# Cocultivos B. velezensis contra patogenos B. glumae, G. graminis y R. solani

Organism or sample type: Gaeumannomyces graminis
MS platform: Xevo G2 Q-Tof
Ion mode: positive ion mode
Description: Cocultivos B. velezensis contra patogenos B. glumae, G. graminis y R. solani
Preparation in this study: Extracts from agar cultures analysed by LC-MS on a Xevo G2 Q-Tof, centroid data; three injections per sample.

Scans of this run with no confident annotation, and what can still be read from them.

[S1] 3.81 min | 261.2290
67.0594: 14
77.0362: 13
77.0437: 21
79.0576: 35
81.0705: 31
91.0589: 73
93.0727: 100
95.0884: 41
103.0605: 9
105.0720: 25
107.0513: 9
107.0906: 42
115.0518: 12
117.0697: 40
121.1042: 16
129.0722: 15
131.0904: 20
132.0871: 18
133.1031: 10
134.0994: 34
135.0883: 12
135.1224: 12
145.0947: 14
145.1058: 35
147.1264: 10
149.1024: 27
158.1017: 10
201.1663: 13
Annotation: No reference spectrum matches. Formula: undetermined. By mass alone: 81.0705 C6H9+.

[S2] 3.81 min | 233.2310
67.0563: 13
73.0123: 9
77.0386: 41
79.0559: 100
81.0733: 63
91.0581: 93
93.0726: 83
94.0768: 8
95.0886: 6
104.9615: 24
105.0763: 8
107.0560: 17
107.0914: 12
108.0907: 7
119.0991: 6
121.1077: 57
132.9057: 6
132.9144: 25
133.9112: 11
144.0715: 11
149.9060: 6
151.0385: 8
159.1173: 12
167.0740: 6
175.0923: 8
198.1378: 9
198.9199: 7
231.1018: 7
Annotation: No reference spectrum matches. Formula: undetermined.

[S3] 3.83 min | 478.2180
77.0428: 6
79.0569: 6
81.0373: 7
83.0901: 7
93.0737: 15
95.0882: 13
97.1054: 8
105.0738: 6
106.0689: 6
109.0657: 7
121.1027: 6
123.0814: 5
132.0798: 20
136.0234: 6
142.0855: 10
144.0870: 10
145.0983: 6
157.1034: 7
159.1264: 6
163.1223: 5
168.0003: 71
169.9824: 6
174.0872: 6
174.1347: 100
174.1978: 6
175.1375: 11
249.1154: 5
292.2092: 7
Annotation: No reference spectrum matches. Formula: undetermined. By mass alone: 174.1978 C9H24N3+, 145.0983 C6H13N2O2+, 121.1027 C9H13+, 109.0657 C7H9O+.
